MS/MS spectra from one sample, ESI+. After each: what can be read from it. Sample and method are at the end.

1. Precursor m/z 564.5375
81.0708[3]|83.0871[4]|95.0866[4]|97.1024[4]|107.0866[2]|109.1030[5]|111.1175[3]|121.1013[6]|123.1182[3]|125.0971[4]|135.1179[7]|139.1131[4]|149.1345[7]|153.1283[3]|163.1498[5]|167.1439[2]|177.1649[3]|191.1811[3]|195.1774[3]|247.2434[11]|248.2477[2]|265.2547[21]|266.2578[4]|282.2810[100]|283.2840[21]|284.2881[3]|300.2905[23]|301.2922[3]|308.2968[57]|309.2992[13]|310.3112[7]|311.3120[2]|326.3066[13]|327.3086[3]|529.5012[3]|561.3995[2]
Ion formula probably C36H70NO3+. Retention 9.5 min.
Fragment ions: 95.0866 C7H11+; 121.1013 C9H13+; 125.0971 C8H13O+; 135.1179 C10H15+; 163.1498 C12H19+; 247.2434 C18H31+; 265.2547 C18H33O+; 282.2810 C18H36NO+; 300.2905 C18H38NO2+; 308.2968 C20H38NO+; 310.3112 C20H40NO+; 326.3066 C20H40NO2+
Possible structures for C36H69NO3 [M+H]+ (probability): N-hexadecanoyl-N-(2-hydroxyethyl)octadec-9-enamide, CCCCCCCCC=CCCCCCCCC(=O)N(CCO)C(=O)CCCCCCCCCCCCCCC (0.14); CCCCCCCCC=CCCCCCCCC(=O)OCCNC(=O)CCCCCCCCCCCCCCC (in silico) (0.03); not listed (0.83)

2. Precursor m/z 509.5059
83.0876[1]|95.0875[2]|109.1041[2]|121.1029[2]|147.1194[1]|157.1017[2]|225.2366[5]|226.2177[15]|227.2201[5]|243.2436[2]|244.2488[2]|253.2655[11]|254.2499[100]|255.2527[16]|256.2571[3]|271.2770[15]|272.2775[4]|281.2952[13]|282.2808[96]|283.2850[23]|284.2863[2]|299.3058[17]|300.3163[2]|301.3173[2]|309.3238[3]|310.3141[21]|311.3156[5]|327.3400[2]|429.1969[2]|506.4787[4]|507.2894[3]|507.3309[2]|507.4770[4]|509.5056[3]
[M+H]+ of C32H64N2O2; a weak lead is N-[2-(tetradecanoylamino)ethyl]hexadecanamide, CCCCCCCCCCCCCCCC(=O)NCCNC(=O)CCCCCCCCCCCCC or something close to it. Likely class: Fatty Acyls. Retention 9.5 min.
Fragment ions: 226.2177 C14H28NO+; 253.2655 C16H33N2+; 254.2499 C16H32NO+; 281.2952 C18H37N2+; 282.2808 C18H36NO+; 299.3058 C18H39N2O+; 509.5056 C32H65N2O2+ precursor
Possible structures for C32H64N2O2 [M+H]+ (probability): N-[2-(tetradecanoylamino)ethyl]hexadecanamide, CCCCCCCCCCCCCCCC(=O)NCCNC(=O)CCCCCCCCCCCCC (0.50); not listed (0.50)

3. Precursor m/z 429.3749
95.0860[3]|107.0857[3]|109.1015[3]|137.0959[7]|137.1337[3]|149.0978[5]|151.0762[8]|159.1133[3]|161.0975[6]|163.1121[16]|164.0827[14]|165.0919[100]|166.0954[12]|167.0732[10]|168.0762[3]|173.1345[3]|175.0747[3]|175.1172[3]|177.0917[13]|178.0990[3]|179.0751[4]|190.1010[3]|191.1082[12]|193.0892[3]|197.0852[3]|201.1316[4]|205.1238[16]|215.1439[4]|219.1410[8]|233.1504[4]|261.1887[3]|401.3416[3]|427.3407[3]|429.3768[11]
C29H49O2+; most likely C29H48O2 as [M+H]+. No structure assigned. Likely class: Prenol lipids. Retention 9.4 min.
Fragment ions: 137.0959 C9H13O+; 151.0762 C9H11O2+; 161.0975 C11H13O+; 163.1121 C11H15O+; 165.0919 C10H13O2+; 177.0917 C11H13O2+; 191.1082 C12H15O2+; 205.1238 C13H17O2+; 215.1439 C15H19O+; 429.3768 C29H49O2+ precursor
Possible structures for C29H48O2 [M+H]+ (probability): C=C(C)CCCC(C)CCCC(C)CCCC1(C)CCc2c(C)c(O)c(C)c(C)c2O1 (0.30); C=C(C)C(CCC(C)CCCC(C)C)CCC1(C)CCc2c(C)c(O)c(C)c(C)c2O1 (0.03); not listed (0.67)

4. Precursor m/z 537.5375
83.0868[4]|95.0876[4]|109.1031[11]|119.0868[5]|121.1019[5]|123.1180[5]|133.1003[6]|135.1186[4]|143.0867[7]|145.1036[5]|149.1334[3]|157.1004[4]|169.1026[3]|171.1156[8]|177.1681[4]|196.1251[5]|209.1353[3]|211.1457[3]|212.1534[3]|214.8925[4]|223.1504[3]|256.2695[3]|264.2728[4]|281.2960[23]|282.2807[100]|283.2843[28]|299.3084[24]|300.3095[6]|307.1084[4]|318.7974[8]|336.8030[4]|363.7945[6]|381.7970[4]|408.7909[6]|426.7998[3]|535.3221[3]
Ion formula probably C34H69N2O2+. Retention 9.2 min.
Fragment ions: 119.0868 C9H11+; 121.1019 C9H13+; 123.1180 C9H15+; 143.0867 C11H11+; 281.2960 C18H37N2+; 282.2807 C18H36NO+; 299.3084 C18H39N2O+
Possible structures for C34H68N2O2 [M+H]+ (probability): N-[2-(hexadecanoylamino)ethyl]hexadecanamide, CCCCCCCCCCCCCCCC(=O)NCCNC(=O)CCCCCCCCCCCCCCC (0.23); 2-hexyl-N-[2-(2-hexyldecanoylamino)ethyl]decanamide, CCCCCCCCC(CCCCCC)C(=O)NCCNC(=O)C(CCCCCC)CCCCCCCC (0.06); not listed (0.71)

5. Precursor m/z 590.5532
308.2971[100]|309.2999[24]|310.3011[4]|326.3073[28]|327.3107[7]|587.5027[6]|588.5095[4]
[M+H]+ of C38H71NO3; a weak lead is 2-[(9Z)-octadecenoylamino]ethyl (9Z)-octadecenoate, CCCCCCCCC=CCCCCCCCC(=O)NCCOC(=O)CCCCCCCC=CCCCCCCCC or something close to it. Likely class: Fatty Acyls. Retention 9.5 min.
Fragment ions: 308.2971 C20H38NO+; 326.3073 C20H40NO2+
Possible structures for C38H71NO3 [M+H]+ (probability): 2-[(9Z)-octadecenoylamino]ethyl (9Z)-octadecenoate, CCCCCCCCC=CCCCCCCCC(=O)NCCOC(=O)CCCCCCCC=CCCCCCCCC (0.61); not listed (0.39)

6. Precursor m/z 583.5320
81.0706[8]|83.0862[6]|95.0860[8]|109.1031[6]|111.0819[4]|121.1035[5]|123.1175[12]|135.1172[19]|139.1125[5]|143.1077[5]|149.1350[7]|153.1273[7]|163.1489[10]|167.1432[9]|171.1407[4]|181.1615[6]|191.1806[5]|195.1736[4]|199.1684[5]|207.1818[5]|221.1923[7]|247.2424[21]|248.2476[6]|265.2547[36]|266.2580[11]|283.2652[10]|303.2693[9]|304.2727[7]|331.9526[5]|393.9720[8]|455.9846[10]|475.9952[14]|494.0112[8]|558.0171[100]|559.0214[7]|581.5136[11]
The ion is C36H71O5+. A better scan would help confirm this. Retention 9.3 min.

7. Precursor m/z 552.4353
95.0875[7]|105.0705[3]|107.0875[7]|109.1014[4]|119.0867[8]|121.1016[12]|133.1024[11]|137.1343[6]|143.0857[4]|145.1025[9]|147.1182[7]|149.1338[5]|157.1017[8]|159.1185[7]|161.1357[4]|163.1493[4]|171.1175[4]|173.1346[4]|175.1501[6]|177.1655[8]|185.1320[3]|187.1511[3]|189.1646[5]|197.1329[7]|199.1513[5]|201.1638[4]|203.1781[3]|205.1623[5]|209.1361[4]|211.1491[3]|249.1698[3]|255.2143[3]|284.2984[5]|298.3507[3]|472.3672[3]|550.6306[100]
Small ions: 157.1017 C12H13+, 147.1182 C11H15+, 145.1025 C11H13+, 133.1024 C10H13+, 121.1016 C9H13+, 119.0867 C9H11+. Retention 9.6 min.

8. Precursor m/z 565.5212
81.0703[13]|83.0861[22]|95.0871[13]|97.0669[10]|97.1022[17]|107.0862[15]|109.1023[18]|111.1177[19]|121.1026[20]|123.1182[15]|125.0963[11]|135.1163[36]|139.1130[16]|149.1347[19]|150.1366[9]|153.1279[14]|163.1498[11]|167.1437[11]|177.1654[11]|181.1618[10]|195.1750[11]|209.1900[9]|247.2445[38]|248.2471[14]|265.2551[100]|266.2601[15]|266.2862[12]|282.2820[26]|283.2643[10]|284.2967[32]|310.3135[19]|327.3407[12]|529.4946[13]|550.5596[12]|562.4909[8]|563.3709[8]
The ion is C36H69O4+. Likely class: Fatty Acyls. A better scan would help confirm this. Retention 9.3 min.
Fragment ions: 81.0703 C6H9+; 83.0861 C6H11+; 97.1022 C7H13+; 107.0862 C8H11+; 109.1023 C8H13+; 111.1177 C8H15+; 121.1026 C9H13+; 123.1182 C9H15+; 125.0963 C8H13O+; 139.1130 C9H15O+; 153.1279 C10H17O+; 163.1498 C12H19+; 167.1437 C11H19O+; 177.1654 C13H21+; 195.1750 C13H23O+; 209.1900 C14H25O+; 265.2551 C18H33O+; 283.2643 C18H35O2+

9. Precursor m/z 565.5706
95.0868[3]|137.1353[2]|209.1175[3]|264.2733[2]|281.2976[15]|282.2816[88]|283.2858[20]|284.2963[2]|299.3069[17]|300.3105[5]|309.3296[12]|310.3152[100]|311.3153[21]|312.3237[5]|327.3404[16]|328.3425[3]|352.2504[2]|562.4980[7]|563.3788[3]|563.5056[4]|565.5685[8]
Ion formula probably C36H73N2O2+. The call may need more than this one scan. Retention 10.0 min.

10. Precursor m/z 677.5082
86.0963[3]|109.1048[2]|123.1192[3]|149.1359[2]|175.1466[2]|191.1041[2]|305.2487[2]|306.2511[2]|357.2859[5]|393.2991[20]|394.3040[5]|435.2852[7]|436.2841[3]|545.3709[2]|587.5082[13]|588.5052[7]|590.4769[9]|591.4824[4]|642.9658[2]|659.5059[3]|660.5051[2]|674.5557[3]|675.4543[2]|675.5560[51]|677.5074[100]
The ion is C37H70N2NaO7+. A better scan would help confirm this. Retention 9.2 min.

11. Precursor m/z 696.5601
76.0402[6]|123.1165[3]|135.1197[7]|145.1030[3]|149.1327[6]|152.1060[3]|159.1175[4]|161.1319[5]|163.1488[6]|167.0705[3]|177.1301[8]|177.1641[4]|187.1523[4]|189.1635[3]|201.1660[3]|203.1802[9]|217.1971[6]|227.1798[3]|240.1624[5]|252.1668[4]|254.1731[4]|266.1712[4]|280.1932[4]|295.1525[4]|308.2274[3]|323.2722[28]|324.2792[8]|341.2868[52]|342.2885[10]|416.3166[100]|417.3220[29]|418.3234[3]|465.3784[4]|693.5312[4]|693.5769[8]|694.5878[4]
The ion is C44H74NO5+. A better scan would help confirm this. Retention 9.6 min.
Fragment ions: 76.0402 C2H6NO2+; 149.1327 C11H17+; 163.1488 C12H19+; 203.1802 C15H23+; 217.1971 C16H25+; 280.1932 C16H26NO3+; 341.2868 C24H37O+; 416.3166 C26H42NO3+
Possible structures for C44H73NO5 [M+H]+ (probability): CCCCCC=CCC=CCCCCCCCC(=O)OC1CCC2(C)C(CCC3C2CCC2(C)C(C(C)CCC(=O)NCC(=O)O)CCC32)C1 (0.30); not listed (0.70)

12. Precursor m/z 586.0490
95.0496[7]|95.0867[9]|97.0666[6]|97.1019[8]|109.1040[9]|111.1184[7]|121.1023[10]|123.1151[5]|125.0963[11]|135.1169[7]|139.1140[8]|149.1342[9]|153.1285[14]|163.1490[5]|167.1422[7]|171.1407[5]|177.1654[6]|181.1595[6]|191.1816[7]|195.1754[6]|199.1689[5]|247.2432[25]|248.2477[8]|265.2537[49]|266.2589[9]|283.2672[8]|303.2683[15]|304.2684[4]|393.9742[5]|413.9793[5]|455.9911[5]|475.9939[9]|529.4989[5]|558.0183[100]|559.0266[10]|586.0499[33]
Precursor loses C2H4 to 558.0183. Small ions: 163.1490 C12H19+, 153.1285 C10H17O+, 135.1169 C10H15+, 121.1023 C9H13+, 97.1019 C7H13+, 95.0867 C7H11+, 95.0496 C6H7O+. Retention 9.3 min.

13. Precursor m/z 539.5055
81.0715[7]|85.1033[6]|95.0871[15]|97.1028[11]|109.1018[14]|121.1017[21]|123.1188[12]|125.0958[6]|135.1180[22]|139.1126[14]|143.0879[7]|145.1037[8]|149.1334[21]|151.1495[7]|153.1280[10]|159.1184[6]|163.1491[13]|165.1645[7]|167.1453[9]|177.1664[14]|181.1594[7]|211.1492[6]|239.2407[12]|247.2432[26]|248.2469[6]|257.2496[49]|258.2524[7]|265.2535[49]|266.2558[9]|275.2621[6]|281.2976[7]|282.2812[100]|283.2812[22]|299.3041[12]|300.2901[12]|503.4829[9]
The ion is C34H67O4+. Likely class: Fatty Acyls. Retention 9.4 min.
Fragment ions: 109.1018 C8H13+; 121.1017 C9H13+; 125.0958 C8H13O+; 135.1180 C10H15+; 139.1126 C9H15O+; 149.1334 C11H17+; 151.1495 C11H19+; 153.1280 C10H17O+; 159.1184 C12H15+; 163.1491 C12H19+; 165.1645 C12H21+; 181.1594 C12H21O+; 247.2432 C18H31+; 257.2496 C16H33O2+; 265.2535 C18H33O+; 503.4829 C34H63O2+ (loss of 2 H2O)

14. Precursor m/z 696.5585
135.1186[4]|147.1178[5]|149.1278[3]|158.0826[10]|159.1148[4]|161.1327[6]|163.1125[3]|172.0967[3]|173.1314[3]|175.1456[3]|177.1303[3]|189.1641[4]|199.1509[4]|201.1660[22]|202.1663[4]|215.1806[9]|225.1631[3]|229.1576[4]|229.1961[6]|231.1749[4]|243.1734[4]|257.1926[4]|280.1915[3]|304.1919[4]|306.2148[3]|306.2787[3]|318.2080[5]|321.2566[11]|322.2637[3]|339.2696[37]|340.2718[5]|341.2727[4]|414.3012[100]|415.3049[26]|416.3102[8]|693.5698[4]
C44H74NO5+; most likely C44H75NO6 as [M+H-H2O]+. No structure assigned. Likely class: Steroids and steroid derivatives. A better scan would help confirm this. Retention 9.1 min.
Fragment ions: 147.1178 C11H15+; 158.0826 C7H12NO3+; 161.1327 C12H17+; 215.1806 C16H23+; 229.1961 C17H25+; 318.2080 C19H28NO3+; 339.2696 C24H35O+; 414.3012 C26H40NO3+
